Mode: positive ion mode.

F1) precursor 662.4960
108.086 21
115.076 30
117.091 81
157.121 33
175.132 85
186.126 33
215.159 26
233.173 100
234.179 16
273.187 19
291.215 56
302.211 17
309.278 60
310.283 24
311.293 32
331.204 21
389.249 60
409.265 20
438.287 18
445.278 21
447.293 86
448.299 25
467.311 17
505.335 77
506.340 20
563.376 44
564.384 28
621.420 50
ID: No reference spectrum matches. No formula scored well. By mass alone: 117.091 C6H13O2+, 115.076 C6H11O2+. Eluted at 739 s.

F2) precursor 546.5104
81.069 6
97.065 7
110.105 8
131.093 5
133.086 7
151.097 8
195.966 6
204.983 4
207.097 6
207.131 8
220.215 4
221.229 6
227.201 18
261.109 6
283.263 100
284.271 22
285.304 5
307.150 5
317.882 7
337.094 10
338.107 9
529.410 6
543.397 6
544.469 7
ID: Ion C32H68NO5+, likely [M+NH4]+ of C32H64O5; structure open. A better scan would help confirm this. (p = 0.70). Eluted at 746 s.
Peak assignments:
283.263: C18H35O2+
227.201: C14H27O2+
97.065: C6H9O+
81.069: C6H9+
Chance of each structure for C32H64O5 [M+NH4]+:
2-[2-(2-decoxyethoxy)ethoxy]ethyl hexadecanoate, CCCCCCCCCCCCCCCC(=O)OCCOCCOCCOCCCCCCCCCC, p=33%
none of these, p=67%

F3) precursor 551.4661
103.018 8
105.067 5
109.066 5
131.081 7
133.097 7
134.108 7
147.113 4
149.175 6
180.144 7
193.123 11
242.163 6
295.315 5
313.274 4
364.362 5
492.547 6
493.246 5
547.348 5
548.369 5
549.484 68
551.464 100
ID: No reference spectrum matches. No formula scored well. By mass alone: 133.097 C5H13N2O2+, 131.081 C5H11N2O2+. Eluted at 751 s.

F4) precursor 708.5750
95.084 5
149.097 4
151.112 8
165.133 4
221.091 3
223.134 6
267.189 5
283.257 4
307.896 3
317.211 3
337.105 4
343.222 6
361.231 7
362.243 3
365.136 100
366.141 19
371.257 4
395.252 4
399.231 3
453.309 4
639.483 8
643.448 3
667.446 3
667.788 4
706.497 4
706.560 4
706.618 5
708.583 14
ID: Tentative composition C42H78NO7+. Eluted at 742 s.

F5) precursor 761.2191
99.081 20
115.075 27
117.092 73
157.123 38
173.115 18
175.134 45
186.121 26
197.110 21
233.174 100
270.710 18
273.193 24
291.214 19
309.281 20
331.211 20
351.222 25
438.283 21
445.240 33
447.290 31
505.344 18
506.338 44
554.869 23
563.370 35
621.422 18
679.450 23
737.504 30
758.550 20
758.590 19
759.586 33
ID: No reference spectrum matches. No formula scored well. By mass alone: 117.092 C6H13O2+, 115.075 C6H11O2+, 99.081 C6H11O+. Eluted at 753 s.

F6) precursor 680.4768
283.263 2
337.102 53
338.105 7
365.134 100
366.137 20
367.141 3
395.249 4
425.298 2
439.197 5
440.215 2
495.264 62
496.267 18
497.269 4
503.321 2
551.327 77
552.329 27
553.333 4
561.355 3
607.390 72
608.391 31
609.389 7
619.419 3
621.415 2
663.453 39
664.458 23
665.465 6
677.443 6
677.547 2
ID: Tentative composition C42H67NO4P+. Class: Organic phosphoric acids and derivatives. A better scan would help confirm this. (p = 0.84). Eluted at 755 s.
Peak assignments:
664.458: C42H65O4P+•
663.453: C42H64O4P+ loss of NH3
607.390: C38H56O4P+ loss of C4H11N
551.327: C34H48O4P+
495.264: C30H40O4P+

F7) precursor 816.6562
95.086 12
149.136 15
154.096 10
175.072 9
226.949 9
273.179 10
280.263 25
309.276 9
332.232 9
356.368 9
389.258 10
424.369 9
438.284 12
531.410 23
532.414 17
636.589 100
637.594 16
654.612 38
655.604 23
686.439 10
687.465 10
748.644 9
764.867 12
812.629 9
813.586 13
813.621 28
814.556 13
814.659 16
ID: Ion C46H90NO10+, likely [M+H]+ of C46H89NO10; structure open. A better scan would help confirm this. (p = 0.85). Eluted at 761 s.
Peak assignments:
655.604: C44H79O3+
636.589: C40H78NO4+
438.284: C24H40NO6+
280.263: C18H34NO+
95.086: C7H11+

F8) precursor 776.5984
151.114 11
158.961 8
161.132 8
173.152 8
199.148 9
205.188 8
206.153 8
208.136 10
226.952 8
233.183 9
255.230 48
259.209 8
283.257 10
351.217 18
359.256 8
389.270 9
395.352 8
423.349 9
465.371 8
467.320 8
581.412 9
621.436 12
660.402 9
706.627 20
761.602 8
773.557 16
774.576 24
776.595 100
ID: Tentative composition C44H83NNaO8+. This ion alone may not settle the call. Eluted at 749 s.

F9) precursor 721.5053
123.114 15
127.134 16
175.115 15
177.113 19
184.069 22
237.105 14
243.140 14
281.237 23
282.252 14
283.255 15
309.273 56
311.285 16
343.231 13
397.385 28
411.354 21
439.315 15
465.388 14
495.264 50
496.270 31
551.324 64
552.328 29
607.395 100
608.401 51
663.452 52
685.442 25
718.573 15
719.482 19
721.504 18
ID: Tentative composition C44H70N2O4P+. This ion alone may not settle the call. Eluted at 758 s.

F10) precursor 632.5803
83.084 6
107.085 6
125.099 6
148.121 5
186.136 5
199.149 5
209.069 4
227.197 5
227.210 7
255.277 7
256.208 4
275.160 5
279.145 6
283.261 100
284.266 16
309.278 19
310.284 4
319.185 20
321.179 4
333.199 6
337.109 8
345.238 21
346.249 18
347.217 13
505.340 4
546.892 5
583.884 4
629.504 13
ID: Ion formula C37H78NO6+; adduct and structure open. A better scan would help confirm this. Eluted at 756 s.

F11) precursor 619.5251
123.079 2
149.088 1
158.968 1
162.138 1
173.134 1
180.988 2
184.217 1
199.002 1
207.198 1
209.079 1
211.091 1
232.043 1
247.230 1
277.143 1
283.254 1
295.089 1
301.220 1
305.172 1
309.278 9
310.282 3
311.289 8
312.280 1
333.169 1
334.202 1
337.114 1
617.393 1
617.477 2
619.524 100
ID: Tentative composition C39H71O5+. A better scan would help confirm this. Eluted at 737 s.

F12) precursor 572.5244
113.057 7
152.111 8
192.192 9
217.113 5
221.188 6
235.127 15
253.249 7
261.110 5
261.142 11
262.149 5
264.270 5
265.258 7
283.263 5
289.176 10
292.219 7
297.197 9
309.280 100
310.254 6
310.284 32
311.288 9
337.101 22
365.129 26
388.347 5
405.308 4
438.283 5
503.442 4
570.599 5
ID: Tentative composition C34H70NO5+. Eluted at 752 s.

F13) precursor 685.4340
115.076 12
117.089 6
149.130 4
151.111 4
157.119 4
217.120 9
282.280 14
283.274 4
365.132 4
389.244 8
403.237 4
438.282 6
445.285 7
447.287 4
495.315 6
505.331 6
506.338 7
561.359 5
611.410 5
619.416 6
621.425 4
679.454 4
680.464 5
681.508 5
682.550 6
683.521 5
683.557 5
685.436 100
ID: Ion formula C42H63NaO4P+; adduct and structure open. This ion alone may not settle the call. Eluted at 753 s.

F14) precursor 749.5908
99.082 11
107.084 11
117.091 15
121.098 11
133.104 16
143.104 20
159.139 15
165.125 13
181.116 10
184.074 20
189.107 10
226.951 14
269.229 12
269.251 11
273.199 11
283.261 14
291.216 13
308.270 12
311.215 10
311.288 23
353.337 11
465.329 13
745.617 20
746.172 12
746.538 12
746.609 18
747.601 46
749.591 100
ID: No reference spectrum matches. No formula scored well. By mass alone: 117.091 C6H13O2+. Eluted at 761 s.

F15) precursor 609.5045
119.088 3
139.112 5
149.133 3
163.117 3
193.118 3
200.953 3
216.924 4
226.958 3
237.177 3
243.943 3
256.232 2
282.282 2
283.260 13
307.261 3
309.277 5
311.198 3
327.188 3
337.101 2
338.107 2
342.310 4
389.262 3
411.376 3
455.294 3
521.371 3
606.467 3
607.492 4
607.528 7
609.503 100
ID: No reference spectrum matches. No formula scored well. By mass alone: 149.133 C11H17+. Eluted at 759 s.

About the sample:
Source: Homo sapiens
MS platform: maXis
Study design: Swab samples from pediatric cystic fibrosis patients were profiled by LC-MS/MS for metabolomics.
Method: maXis LC-MS/MS
Clinical group: pediatric cystic fibrosis
Study: Pediatric CF samples
MassIVE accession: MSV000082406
